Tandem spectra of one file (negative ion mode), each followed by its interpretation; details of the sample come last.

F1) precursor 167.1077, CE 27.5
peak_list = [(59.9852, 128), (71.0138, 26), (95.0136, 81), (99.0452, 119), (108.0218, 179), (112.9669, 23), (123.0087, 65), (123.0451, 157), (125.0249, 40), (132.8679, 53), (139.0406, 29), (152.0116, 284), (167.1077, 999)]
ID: Ion formula C10H15O2-; adduct and structure open.

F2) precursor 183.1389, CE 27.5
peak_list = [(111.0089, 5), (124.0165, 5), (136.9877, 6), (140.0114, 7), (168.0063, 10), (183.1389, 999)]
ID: Tentative composition C11H19O2-.

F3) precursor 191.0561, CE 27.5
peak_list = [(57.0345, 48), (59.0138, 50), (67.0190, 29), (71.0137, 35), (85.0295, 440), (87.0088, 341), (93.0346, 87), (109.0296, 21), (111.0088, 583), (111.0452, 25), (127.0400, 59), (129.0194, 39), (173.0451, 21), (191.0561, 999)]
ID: [M-H]- of C7H12O6, probably Quinic acid, O=C(O)C1(O)CC(O)C(O)C(O)C1. Likely class: Organooxygen compounds. Estimated probability 0.82.
Ranked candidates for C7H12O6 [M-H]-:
- Quinic acid, O=C(O)C1(O)CC(O)C(O)C(O)C1 0.82
- none of these 0.18
Assigned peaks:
- 57.0345 = C3H5O-
- 59.0138 = C2H3O2- acetate or sugar cross-ring ion
- 67.0190 = C4H3O-
- 71.0137 = C3H3O2-
- 85.0295 = C4H5O2-
- 87.0088 = C3H3O3-
- 93.0346 = C6H5O- (loss of CH6O5)
- 111.0088 = C5H3O3- (loss of C2H8O3)
- 111.0452 = C6H7O2- (loss of CH4O4)
- 127.0400 = C6H7O3- (loss of CH2O2 + H2O)
- 129.0194 = C5H5O4- (loss of C2H6O2)
- 191.0561 = C7H11O6- (precursor)

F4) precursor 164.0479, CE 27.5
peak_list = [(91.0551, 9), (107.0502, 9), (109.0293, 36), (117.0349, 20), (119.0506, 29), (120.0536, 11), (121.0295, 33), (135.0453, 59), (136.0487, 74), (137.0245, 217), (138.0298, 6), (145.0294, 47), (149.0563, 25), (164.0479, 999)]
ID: Low-mass fragments fit 137.0245 C7H5O3-, 121.0295 C7H5O2-, 109.0293 C6H5O2-. Possible markers: 137.0245 (hydroxybenzoate). Formula: undetermined. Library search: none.

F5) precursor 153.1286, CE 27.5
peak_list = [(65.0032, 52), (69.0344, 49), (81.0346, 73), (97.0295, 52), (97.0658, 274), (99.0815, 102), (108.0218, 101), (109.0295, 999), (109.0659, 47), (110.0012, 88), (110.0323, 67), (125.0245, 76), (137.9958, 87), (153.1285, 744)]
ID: C10H17O-; most likely C10H18O as [M-H]-. No structure assigned.

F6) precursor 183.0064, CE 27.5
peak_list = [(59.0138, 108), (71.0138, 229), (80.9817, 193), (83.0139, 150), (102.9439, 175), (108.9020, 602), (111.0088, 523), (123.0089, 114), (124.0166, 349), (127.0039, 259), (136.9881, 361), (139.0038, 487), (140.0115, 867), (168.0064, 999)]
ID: Low-mass fragments fit 127.0039 C5H3O4-, 111.0088 C5H3O3-, 83.0139 C4H3O2-, 71.0138 C3H3O2-, 59.0138 C2H3O2-. Formula: undetermined. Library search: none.

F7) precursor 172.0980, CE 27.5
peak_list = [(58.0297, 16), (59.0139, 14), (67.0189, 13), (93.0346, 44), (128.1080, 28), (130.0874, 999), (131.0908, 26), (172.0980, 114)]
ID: [M-H]- of C8H15NO3; a weak lead is N-acetyl-l-leucine, CC(=O)NC(CC(C)C)C(=O)O or something close to it. Likely class: Carboxylic acids and derivatives. Estimated probability 0.52.
Ranked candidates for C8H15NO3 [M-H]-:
- N-acetyl-l-leucine, CC(=O)NC(CC(C)C)C(=O)O 0.52
- N-Acetyl-allo-isoleucine, CCC(C)C(NC(C)=O)C(=O)O 0.19
- none of these 0.29
Assigned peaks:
- 93.0346 = C6H5O- (loss of C2H9NO2)
- 130.0874 = C6H12NO2- (loss of C2H2O)
- 172.0980 = C8H14NO3- (precursor)

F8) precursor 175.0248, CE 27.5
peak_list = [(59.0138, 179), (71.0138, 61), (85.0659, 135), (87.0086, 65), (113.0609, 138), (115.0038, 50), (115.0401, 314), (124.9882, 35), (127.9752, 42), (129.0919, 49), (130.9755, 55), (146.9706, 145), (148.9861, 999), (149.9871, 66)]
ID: C6H7O6-; most likely C6H8O6 as [M-H]-. No structure assigned.

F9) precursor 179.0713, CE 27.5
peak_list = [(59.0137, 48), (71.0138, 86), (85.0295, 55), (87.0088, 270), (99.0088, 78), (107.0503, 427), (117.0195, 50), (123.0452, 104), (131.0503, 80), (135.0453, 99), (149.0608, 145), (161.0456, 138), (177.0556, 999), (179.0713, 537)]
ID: Ion formula C10H11O3-; adduct and structure open.

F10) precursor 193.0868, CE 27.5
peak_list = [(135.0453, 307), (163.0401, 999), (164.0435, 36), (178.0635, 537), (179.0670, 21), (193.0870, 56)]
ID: Tentatively Methoxyeugenol, C=CCc1cc(OC)c(O)c(OC)c1 (C11H14O3, [M-H]-). Likely class: Phenols. Estimated probability 0.64.
Ranked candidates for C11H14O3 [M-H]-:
- Methoxyeugenol, C=CCc1cc(OC)c(O)c(OC)c1 0.64
- COc1c(C(C)C)ccc(O)cc1=O 0.04
- none of these 0.32
Assigned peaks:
- 135.0453 = C8H7O2- (loss of C3H6O)
- 163.0401 = C9H7O3- (loss of C2H6)
- 178.0635 = C10H10O3-•
- 193.0870 = C11H13O3- (precursor)

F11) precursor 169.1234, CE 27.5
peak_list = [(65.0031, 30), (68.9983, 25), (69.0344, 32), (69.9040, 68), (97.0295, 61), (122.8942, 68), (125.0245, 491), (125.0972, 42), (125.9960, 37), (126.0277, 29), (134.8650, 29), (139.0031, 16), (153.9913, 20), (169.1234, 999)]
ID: Ion formula C10H17O2-; adduct and structure open.

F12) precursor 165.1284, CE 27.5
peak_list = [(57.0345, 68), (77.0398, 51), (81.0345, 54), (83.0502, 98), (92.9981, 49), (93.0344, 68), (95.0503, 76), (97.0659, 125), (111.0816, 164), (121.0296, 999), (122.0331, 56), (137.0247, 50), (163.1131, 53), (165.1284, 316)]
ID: C11H17O-; most likely C11H18O as [M-H]-. No structure assigned. Some main peaks are unassigned, so the spectrum may be mixed.

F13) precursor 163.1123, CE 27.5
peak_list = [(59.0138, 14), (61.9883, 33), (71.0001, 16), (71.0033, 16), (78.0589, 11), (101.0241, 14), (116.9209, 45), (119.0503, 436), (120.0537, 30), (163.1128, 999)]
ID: C11H15O-; most likely C11H16O as [M-H]-. No structure assigned. Estimated probability 0.89.
Ranked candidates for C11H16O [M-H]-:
- 2-(1-Methylbutyl)phenol, CCCC(C)c1ccccc1O 0.16
- none of these 0.84
Assigned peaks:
- 119.0503 = C8H7O- (loss of C3H8)
- 163.1128 = C11H15O- (precursor)

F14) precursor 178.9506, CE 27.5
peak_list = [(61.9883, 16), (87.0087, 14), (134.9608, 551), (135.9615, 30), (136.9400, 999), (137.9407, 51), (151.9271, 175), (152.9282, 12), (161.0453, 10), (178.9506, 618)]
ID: Reads as inorganic or metal-containing ion. Estimated probability 0.80.

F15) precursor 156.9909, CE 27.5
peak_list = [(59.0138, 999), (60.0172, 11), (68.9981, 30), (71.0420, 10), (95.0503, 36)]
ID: Losses from the precursor: H3PO4 to 59.0138. Low-mass fragments fit 59.0138 C2H3O2-. Formula: undetermined. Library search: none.

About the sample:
Organism listed for the study: Helianthus annuus
MS platform: Q Exactive
Project: Reference metabolome of Helianthus annuus, several tissues, redundant spectra removed
